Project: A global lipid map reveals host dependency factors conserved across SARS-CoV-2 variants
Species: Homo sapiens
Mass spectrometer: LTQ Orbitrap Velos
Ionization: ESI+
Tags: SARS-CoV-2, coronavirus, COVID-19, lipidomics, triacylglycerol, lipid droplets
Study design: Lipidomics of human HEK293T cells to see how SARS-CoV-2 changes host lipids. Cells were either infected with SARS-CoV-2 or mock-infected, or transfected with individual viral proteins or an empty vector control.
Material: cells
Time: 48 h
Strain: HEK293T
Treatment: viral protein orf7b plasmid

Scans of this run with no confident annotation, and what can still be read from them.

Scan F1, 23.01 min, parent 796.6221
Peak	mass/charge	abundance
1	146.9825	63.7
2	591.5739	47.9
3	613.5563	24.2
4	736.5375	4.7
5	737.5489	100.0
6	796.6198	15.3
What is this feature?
Best ion formula, uncertain: C44H88NNaO7P+. Likely class: Glycerophospholipids.
Annotated peaks: 146.9825 = C2H5NaO4P+; 591.5739 = C39H75O3+; 737.5489 = C41H79NaO7P+ loss of C3H9N; 796.6198 = precursor

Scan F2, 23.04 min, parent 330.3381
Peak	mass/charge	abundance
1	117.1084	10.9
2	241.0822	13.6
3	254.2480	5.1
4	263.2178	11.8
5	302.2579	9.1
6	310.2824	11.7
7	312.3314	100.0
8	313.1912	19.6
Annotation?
Best ion formula, uncertain: C20H44NO2+.

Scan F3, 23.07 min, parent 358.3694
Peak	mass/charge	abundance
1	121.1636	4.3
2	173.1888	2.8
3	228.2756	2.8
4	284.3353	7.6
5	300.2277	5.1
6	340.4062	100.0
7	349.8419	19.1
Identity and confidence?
Best ion formula, uncertain: C22H48NO2+. Much of the strong signal is not assigned to this ion.

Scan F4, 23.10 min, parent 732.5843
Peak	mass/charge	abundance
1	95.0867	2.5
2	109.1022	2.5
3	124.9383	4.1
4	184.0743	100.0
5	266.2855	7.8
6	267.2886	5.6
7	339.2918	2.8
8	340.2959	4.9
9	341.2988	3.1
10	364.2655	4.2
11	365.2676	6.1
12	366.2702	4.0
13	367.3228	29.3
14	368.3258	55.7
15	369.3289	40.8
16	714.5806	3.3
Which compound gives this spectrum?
Best ion formula, uncertain: C41H81NO7P+. What was isolated is the M+2 isotope of that ion.

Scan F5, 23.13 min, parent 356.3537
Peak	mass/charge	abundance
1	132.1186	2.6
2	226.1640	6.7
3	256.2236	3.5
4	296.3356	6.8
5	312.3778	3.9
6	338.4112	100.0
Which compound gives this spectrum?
Composition C22H46NO2+; not identified further. Much of the strong signal is not assigned to this ion.

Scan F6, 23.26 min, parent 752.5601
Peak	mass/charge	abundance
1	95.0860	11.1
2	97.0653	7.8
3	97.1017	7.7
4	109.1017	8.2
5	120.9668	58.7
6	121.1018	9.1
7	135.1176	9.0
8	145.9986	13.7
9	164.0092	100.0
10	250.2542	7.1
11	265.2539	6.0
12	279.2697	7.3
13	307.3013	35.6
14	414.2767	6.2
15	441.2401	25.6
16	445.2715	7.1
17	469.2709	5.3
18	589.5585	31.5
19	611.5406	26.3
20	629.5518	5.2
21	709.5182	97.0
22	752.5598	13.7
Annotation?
Likely formula C41H80NO7P ([M+Na]+, ion C41H80NNaO7P+). This scan alone may not settle the call.
Annotated peaks: 95.0860 = C7H11+; 97.0653 = C6H9O+; 97.1017 = C7H13+; 109.1017 = C8H13+; 121.1018 = C9H13+; 135.1176 = C10H15+; 145.9986 = C2H6NNaO3P+; 164.0092 = C2H8NNaO4P+; 250.2542 = C17H32N+; 265.2539 = C18H33O+; 279.2697 = C19H35O+; 307.3013 = C21H39O+; 414.2767 = C20H42NNaO4P+; 441.2401 = C21H39NaO6P+; 445.2715 = C21H43NaO6P+; 469.2709 = C23H43NaO6P+; 589.5585 = C39H73O3+; 611.5406 = C39H72NaO3+; 629.5518 = C39H74NaO4+; 709.5182 = C39H75NaO7P+ loss of C2H5N; 752.5598 = precursor

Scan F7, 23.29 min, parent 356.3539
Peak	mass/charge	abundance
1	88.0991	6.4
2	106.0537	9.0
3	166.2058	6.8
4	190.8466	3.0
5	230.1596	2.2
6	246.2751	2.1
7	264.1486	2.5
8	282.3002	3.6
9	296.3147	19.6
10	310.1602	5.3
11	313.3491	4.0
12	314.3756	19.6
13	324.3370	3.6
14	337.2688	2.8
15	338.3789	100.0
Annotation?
Composition C22H46NO2+; not identified further. Much of the strong signal is not assigned to this ion.

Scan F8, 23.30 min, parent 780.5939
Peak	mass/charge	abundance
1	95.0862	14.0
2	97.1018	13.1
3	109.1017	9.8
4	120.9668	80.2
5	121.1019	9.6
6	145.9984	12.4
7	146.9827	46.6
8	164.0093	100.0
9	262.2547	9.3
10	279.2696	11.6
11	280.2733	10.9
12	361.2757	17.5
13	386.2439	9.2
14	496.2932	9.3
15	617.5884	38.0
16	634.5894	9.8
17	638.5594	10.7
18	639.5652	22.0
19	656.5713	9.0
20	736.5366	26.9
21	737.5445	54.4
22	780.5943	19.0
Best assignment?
Best ion formula, uncertain: C45H83NO7P+.

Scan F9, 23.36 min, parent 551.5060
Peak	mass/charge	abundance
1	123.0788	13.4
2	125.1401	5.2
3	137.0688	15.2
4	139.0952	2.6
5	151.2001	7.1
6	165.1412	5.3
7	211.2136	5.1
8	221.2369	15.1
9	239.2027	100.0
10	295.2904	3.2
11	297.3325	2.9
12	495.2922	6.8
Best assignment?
Composition C35H67O4+; not identified further. Likely class: Glycerolipids. This scan alone may not settle the call.
Annotated peaks: 239.2027 = C15H27O2+

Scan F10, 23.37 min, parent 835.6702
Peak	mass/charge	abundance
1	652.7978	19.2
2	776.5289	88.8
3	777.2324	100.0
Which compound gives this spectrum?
Composition C47H93N2NaO6P+; not identified further. This scan alone may not settle the call. Much of the strong signal is not assigned to this ion.

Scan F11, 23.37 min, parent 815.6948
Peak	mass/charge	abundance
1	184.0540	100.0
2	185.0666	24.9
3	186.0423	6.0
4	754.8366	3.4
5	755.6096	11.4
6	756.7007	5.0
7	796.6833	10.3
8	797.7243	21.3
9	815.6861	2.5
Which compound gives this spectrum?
Best ion formula, uncertain: C47H94N2O6P+. What was isolated is the M+2 isotope of that ion.

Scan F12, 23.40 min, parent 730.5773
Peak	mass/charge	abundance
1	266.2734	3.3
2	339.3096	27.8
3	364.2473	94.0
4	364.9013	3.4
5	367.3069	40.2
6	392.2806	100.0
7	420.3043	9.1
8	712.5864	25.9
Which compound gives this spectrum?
Best ion formula, uncertain: C41H81NO7P+. This scan alone may not settle the call.

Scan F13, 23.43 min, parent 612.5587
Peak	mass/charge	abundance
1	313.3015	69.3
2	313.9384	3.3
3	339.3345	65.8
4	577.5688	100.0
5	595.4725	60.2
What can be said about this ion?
Composition C37H74NO5+; not identified further. This scan alone may not settle the call. Much of the strong signal is not assigned to this ion.

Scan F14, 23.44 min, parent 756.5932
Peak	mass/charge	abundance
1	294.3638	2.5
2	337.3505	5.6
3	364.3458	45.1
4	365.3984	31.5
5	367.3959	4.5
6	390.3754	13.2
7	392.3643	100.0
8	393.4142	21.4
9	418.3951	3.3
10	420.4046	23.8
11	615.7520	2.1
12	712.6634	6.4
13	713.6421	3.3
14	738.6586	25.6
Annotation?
Composition C43H83NO7P+; not identified further. This scan alone may not settle the call.

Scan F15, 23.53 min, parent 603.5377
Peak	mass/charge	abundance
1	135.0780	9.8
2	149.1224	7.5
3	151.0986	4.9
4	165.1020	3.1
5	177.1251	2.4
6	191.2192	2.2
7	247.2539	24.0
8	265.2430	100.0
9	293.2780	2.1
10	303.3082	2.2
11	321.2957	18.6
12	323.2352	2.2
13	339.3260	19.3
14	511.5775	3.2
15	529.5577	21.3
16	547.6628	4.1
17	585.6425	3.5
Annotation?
Best ion formula, uncertain: C39H71O4+. Much of the strong signal is not assigned to this ion.

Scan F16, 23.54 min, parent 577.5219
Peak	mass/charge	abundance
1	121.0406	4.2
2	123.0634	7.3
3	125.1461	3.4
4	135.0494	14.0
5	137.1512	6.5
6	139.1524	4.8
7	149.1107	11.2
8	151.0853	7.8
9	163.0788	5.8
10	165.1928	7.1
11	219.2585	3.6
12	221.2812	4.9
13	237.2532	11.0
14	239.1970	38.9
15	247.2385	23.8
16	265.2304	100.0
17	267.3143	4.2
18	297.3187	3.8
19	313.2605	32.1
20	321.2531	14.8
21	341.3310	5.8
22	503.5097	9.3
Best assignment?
Composition C37H69O4+; not identified further. This scan alone may not settle the call. Much of the strong signal is not assigned to this ion.

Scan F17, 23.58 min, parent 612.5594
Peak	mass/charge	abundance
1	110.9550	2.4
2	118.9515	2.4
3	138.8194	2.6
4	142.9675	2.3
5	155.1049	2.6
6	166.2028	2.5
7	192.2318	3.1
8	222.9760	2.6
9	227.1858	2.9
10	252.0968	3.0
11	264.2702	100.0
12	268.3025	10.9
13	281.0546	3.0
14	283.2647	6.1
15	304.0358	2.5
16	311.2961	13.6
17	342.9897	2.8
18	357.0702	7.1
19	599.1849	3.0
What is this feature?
Composition C37H74NO5+; not identified further. Likely class: Glycerolipids. This scan alone may not settle the call.
Annotated peaks: 264.2702 = C18H34N+; 283.2647 = C18H35O2+; 311.2961 = C20H39O2+

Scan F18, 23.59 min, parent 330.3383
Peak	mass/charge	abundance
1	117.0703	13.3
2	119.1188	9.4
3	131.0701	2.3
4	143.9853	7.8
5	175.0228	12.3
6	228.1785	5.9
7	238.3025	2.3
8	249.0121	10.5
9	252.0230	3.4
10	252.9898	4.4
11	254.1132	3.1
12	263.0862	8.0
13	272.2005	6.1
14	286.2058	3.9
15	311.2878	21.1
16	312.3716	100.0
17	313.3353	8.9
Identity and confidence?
Best ion formula, uncertain: C20H44NO2+. Much of the strong signal is not assigned to this ion.

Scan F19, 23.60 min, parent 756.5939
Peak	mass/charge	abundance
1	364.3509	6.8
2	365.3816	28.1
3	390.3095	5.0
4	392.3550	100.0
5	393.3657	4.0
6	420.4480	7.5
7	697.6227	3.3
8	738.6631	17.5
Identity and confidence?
Best ion formula, uncertain: C43H83NO7P+. This scan alone may not settle the call.
Annotated peaks: 392.3550 = C25H46NO2+

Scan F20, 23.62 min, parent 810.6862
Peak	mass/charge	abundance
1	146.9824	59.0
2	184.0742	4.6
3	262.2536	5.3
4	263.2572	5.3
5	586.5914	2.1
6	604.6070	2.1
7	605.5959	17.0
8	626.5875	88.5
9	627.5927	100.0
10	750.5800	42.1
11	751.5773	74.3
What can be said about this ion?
Best ion formula, uncertain: C48H92NO8+.

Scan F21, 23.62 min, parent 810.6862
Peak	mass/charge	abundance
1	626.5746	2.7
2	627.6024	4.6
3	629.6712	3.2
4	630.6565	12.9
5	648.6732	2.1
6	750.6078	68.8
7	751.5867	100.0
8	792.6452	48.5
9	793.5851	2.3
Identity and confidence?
Best ion formula, uncertain: C48H92NO8+. This scan alone may not settle the call.

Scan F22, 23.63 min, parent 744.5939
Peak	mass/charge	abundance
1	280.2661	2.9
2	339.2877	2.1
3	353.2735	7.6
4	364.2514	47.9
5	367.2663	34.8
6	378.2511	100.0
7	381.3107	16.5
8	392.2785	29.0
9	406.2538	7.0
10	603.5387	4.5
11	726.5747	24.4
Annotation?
Best ion formula, uncertain: C42H83NO7P+. This scan alone may not settle the call.
